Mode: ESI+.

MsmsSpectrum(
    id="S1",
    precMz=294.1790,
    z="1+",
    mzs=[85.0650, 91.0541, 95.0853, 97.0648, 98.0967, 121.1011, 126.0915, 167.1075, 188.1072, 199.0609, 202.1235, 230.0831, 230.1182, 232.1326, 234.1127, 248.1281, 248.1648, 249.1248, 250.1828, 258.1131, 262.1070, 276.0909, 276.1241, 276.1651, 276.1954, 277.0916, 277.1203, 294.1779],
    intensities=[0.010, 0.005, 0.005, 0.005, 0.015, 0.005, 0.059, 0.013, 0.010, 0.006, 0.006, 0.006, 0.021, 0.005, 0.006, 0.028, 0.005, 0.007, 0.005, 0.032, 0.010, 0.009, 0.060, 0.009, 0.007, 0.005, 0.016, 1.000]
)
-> Tentative composition C13H25N3NaO3+. This ion alone may not settle the call. RT 191 s.

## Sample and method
Source given for the study: environmental samples
Acquired on: Q Exactive
Setting: coral reef
Material: reef water dissolved organic matter
Dataset: Moorea2021 Diel PearlJam Recharge
Repository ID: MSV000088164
